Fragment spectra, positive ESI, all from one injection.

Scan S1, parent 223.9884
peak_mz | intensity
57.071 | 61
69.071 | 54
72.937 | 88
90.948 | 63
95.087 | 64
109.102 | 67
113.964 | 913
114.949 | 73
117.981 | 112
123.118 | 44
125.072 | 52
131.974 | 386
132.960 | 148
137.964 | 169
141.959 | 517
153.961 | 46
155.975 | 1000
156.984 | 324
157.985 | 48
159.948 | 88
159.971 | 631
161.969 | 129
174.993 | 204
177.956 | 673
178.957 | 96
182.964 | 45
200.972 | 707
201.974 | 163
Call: Reads as inorganic or metal-containing ion. Retention time: 332 s.

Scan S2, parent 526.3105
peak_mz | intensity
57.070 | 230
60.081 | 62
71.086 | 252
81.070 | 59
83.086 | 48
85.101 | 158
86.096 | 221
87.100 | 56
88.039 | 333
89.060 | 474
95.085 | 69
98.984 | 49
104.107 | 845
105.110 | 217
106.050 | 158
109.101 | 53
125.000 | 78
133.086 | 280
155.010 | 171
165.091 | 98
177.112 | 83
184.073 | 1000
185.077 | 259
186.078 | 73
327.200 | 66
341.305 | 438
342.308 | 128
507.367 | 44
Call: A weak lead: LPS 18:0, C24H48NO9P, [M+H]+. A better scan would help confirm this. Retention time: 333 s.

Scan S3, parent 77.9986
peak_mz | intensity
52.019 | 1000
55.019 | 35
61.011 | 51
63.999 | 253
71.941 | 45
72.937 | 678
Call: Reads as inorganic or metal-containing ion. A better scan would help confirm this. Retention time: 333 s.

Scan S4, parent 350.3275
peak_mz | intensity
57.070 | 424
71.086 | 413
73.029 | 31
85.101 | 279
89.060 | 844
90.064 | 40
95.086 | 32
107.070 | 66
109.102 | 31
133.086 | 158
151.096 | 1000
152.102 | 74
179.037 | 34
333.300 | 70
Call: [M+NH4]+ of C19H40O4; a weak lead is 2-[2-(2-tridecoxyethoxy)ethoxy]ethanol, CCCCCCCCCCCCCOCCOCCOCCO or something close to it. Class: Organooxygen compounds. Retention time: 335 s.
Ranked candidates for C19H40O4 [M+NH4]+: 2-[2-(2-tridecoxyethoxy)ethoxy]ethanol, CCCCCCCCCCCCCOCCOCCOCCO (59%) | 2-[2-[2-(11-methyldodecoxy)ethoxy]ethoxy]ethanol, CC(C)CCCCCCCCCCOCCOCCOCCO (7%) | none of these (34%)

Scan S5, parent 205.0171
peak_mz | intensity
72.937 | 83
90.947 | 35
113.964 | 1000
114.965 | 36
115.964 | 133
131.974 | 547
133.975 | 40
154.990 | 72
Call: Reads as inorganic or metal-containing ion. Retention time: 335 s.

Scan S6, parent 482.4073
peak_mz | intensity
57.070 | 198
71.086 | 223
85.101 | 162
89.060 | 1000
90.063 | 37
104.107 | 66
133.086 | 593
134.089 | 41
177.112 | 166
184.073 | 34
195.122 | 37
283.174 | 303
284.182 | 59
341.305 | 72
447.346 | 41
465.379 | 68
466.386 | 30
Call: Ion C25H56NO7+, likely [M+NH4]+ of C25H52O7; structure open. Class: Organooxygen compounds. Retention time: 336 s.
Ranked candidates for C25H52O7 [M+NH4]+: CCCCCCCCCCCCCOCCOCCOCCOCCOCCOCCO (28%) | CCCCCCCCCCCC(C)OCCOCCOCCOCCOCCOCCO (in silico) (6%) | none of these (66%)

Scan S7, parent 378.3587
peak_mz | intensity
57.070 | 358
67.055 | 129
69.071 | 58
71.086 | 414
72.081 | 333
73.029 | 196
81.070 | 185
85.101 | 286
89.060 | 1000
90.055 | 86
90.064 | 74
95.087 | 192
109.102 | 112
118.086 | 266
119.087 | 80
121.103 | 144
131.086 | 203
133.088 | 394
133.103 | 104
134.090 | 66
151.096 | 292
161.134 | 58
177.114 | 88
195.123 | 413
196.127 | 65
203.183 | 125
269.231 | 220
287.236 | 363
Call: The ion is C21H48NO4+. Class: Organooxygen compounds. A better scan would help confirm this. Retention time: 336 s.

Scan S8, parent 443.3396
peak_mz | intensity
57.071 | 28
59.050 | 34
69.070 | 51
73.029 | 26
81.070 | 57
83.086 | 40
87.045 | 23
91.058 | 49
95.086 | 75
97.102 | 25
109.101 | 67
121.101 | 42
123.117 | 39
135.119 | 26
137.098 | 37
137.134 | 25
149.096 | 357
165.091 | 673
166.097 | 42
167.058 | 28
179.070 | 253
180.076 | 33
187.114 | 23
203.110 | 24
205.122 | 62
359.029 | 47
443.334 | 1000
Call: Small ions: 123.117 C9H15+, 121.101 C9H13+, 109.101 C8H13+, 95.086 C7H11+, 83.086 C6H11+, 81.070 C6H9+, 69.070 C5H9+, 59.050 C3H7O+. No formula scored well. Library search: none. Retention time: 336 s.

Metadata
Species: Mus musculus
Instrument: Q-Exactive
Preparation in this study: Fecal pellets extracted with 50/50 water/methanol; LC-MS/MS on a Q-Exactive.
Run details: latitude and longitude as deposited: 32.84 N, 117.26 W; dose: 8 weeks; time: collection 7; genotype: LDLR knockout; cage: 3; treatment: room air control; medium: high-fat diet; material: feces; extract: 50/50 water/methanol; setting: On counter
Study: Mouse Fecal Metabolites
